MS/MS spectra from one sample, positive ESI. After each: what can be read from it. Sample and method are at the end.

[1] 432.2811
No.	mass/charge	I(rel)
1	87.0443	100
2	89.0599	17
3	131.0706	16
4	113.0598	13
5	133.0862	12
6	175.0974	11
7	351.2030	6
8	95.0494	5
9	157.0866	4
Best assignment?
[M+NH4]+ of C18H38O10, probably Nonaethylene glycol, OCCOCCOCCOCCOCCOCCOCCOCCOCCO. (p = 0.70). RT 4.5 min.
Structure candidates for C18H38O10 [M+NH4]+, most likely first: Nonaethylene glycol, OCCOCCOCCOCCOCCOCCOCCOCCOCCO (0.70) | something else (0.30)

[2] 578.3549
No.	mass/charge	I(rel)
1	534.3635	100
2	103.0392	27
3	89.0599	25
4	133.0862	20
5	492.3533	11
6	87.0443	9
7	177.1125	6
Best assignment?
Ion C27H49N5NaO7+, likely [M+Na]+ of C27H49N5O7; structure open. This ion alone may not settle the call. (p = 0.75). RT 4.5 min.

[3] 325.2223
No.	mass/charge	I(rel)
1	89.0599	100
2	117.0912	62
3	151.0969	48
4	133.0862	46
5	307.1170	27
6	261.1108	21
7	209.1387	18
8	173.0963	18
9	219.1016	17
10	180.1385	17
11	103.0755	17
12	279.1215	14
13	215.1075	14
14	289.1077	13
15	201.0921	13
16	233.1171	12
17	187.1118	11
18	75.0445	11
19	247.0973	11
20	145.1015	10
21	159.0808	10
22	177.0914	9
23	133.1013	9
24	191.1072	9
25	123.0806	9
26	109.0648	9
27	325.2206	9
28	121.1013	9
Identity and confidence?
Ion C15H33O7+, likely [M+H]+ of C15H32O7; structure open. (p = 0.89). RT 4.5 min.

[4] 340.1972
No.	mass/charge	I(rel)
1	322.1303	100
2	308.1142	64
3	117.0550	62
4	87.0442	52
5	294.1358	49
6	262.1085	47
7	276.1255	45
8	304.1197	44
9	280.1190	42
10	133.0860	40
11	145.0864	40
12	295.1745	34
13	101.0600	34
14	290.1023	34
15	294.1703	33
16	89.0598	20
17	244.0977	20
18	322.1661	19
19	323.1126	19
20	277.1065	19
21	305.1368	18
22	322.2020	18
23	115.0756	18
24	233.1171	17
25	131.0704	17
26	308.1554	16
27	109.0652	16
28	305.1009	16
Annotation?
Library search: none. No formula scored well. Low-mass fragments fit 145.0864 C7H13O3+, 133.0860 C6H13O3+, 117.0550 C5H9O3+, 101.0600 C5H9O2+, 87.0442 C4H7O2+. Commonly read as 133.0860 (polyethylene glycol unit), though other structures fit. RT 4.5 min.

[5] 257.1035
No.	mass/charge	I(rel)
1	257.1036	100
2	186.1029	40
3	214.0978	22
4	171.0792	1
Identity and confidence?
[M+H]+ of C13H12N4O2, probably Lumiflavin, Cc1cc2nc3c(O)nc(=O)nc-3n(C)c2cc1C. Class: Pteridines and derivatives. (p = 0.82). RT 4.5 min.
Structure candidates for C13H12N4O2 [M+H]+, most likely first: Lumiflavin, Cc1cc2nc3c(O)nc(=O)nc-3n(C)c2cc1C (0.82) | something else (0.18)

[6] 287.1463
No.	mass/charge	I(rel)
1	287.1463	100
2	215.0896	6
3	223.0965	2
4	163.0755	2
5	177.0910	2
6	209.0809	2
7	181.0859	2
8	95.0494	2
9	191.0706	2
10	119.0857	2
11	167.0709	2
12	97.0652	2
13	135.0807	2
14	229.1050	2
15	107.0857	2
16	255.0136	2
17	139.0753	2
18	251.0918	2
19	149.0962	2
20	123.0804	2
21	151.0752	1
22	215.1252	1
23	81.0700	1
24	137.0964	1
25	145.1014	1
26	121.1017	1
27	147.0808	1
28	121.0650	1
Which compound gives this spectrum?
Tentative composition C12H24NaO6+. A better scan would help confirm this. (p = 0.81). RT 4.4 min.

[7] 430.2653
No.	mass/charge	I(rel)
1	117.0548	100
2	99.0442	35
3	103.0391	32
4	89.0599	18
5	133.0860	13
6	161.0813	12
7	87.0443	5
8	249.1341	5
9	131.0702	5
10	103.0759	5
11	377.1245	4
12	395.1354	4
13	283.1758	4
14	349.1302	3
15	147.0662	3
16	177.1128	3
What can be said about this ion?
[M+NH4]+ of C18H36O10; a weak lead is COCCOCCOCCOCCOCCOCCOCCOCC(=O)OC or something close to it. Class: Carboxylic acids and derivatives. (p = 0.52). RT 4.4 min.
Structure candidates for C18H36O10 [M+NH4]+, most likely first: COCCOCCOCCOCCOCCOCCOCCOCC(=O)OC (0.38) | COCCOCCOCCOCCOCCOCCOCCOCCC(=O)O (0.12) | COC(=O)CCOCCOCCOCCOCCOCCOCCOCCO (0.07) | something else (0.43)

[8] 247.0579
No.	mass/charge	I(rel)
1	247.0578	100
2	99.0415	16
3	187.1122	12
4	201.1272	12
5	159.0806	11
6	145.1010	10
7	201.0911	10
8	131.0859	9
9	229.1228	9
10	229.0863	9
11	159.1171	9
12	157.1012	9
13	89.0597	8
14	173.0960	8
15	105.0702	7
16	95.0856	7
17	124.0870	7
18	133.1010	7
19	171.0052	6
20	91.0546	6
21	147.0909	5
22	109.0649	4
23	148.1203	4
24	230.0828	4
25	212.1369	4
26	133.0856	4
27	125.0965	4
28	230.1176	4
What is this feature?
Ion C11H12NaO5+, likely [M+Na]+ of C11H12O5; structure open. RT 4.6 min.

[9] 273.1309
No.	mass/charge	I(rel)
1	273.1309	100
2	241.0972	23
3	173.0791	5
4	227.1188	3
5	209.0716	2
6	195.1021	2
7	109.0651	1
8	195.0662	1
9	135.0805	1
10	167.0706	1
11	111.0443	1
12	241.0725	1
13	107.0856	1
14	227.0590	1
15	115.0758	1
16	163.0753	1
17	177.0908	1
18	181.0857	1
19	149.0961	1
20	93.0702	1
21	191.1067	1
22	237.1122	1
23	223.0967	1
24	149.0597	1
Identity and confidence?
Ion formula C11H22NaO6+; adduct and structure open. This ion alone may not settle the call. RT 4.3 min.

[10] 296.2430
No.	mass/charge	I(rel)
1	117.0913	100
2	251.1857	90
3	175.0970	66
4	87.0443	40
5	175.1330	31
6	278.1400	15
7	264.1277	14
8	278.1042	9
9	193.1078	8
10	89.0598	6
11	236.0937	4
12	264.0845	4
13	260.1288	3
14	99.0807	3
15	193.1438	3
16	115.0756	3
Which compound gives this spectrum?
[M+NH4]+ of C14H30O5; best candidate, uncertain: CCOCC(C)OCC(C)OCC(C)OCC(C)O. (p = 0.55). RT 4.5 min.
Structure candidates for C14H30O5 [M+NH4]+, most likely first: CCOCC(C)OCC(C)OCC(C)OCC(C)O (0.55) | 2-[2-[2-(2-ethoxypropoxy)propoxy]propoxy]propan-1-ol, CCOC(C)COC(C)COC(C)COC(C)CO (0.06) | something else (0.39)

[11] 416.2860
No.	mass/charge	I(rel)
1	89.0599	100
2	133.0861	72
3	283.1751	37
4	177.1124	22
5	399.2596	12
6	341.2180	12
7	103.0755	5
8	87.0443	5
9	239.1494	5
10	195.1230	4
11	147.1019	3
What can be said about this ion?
Ion C18H42NO9+, likely [M+NH4]+ of C18H38O9; structure open. (p = 0.80). RT 4.4 min.
Structure candidates for C18H38O9 [M+NH4]+, most likely first: 3,6,9,12,15,18,21,24-octaoxahexacosan-1-ol, CCOCCOCCOCCOCCOCCOCCOCCOCCO (0.23) | something else (0.77)

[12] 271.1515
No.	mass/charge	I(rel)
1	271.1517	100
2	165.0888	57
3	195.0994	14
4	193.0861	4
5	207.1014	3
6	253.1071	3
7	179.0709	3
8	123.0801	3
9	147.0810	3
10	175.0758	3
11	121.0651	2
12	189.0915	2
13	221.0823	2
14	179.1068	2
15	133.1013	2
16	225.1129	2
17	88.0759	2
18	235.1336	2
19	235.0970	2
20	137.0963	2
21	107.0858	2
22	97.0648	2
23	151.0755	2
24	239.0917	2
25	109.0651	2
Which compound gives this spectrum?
Ion C12H24NaO5+, likely [M+Na]+ of C12H24O5; structure open. This ion alone may not settle the call. (p = 0.70). RT 4.4 min.

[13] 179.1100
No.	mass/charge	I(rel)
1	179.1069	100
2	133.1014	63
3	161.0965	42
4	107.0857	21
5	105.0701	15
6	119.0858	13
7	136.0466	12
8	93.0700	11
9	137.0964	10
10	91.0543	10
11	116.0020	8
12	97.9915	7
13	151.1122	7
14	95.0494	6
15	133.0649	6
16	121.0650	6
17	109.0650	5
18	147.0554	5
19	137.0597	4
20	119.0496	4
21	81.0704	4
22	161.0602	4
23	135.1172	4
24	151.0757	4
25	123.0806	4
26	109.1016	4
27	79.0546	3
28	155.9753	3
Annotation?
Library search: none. No formula scored well. RT 4.5 min.

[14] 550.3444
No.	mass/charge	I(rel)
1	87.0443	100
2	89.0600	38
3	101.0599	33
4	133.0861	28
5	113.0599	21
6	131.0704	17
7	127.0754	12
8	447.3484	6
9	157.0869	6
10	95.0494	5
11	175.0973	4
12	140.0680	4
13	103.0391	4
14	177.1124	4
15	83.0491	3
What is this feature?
Ion C23H52NO13+, likely [M+NH4]+ of C23H48O13; structure open. (p = 0.72). RT 4.4 min.
Structure candidates for C23H48O13 [M+NH4]+, most likely first: COC(O)COCCOCCOCCOCCOCCOCCOCCOCCOCCOCCO (0.18) | OCCOCCOCCOCC(COCCOCCO)(COCCOCCO)COCCOCCO (0.04) | something else (0.78)

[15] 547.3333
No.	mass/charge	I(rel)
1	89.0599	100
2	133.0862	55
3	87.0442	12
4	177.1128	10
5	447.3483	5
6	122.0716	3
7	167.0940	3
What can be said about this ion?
[M+H]+ of C24H50O13, probably dodecaethylene glycol, OCCOCCOCCOCCOCCOCCOCCOCCOCCOCCOCCOCCO. (p = 0.83). RT 4.4 min.
Structure candidates for C24H50O13 [M+H]+, most likely first: dodecaethylene glycol, OCCOCCOCCOCCOCCOCCOCCOCCOCCOCCOCCOCCO (0.83) | something else (0.17)

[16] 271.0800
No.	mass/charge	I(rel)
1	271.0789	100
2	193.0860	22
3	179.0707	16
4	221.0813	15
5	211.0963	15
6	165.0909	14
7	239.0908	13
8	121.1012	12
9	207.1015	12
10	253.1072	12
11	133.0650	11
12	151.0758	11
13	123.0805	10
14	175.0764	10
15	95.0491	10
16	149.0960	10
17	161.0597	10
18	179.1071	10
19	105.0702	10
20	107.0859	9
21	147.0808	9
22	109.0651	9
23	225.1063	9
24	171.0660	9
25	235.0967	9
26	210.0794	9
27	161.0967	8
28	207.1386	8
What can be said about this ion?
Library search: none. No formula scored well. Low-mass fragments fit 151.0758 C9H11O2+, 123.0805 C8H11O+, 107.0859 C8H11+, 105.0702 C8H9+, 95.0491 C6H7O+. RT 4.5 min.

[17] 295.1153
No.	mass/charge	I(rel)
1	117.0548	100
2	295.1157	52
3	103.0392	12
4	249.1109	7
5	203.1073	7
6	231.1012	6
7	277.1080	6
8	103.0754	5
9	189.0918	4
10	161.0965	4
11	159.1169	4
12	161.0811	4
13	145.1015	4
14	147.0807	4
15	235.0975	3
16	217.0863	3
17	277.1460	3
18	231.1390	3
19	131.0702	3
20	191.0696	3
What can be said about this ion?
Tentative composition C13H20NaO6+. A better scan would help confirm this. (p = 0.73). RT 4.4 min.

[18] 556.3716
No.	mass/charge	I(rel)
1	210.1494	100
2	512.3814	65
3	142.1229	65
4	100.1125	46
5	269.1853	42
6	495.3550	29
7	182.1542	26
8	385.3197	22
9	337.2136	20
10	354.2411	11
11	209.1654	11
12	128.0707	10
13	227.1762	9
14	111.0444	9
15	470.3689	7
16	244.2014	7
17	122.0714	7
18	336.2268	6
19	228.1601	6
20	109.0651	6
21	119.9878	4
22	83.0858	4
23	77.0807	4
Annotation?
Ion C27H50N5O7+, likely [M+H]+ of C27H49N5O7; structure open. (p = 0.84). RT 4.5 min.

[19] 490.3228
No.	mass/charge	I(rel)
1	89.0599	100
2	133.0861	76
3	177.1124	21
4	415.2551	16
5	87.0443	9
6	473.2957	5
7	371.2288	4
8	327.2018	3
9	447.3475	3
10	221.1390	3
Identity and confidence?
[M+NH4]+ of C21H44O11, probably COCCOCCOCCOCCOCCOCCOCCOCCOCCOCCO. Class: Organooxygen compounds. (p = 0.72). RT 4.4 min.
Structure candidates for C21H44O11 [M+NH4]+, most likely first: COCCOCCOCCOCCOCCOCCOCCOCCOCCOCCO (0.72) | something else (0.28)

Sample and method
Organism or sample type: Pseudo-nitzschia delicatissima
Acquired on: Q-Exactive
Preparation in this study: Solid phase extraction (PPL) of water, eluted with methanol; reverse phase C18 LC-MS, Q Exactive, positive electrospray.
Extract: filtered (DOM)
Material: culture dissolved organic matter
Study: Pseudonitzschia Metabolomes
Tags: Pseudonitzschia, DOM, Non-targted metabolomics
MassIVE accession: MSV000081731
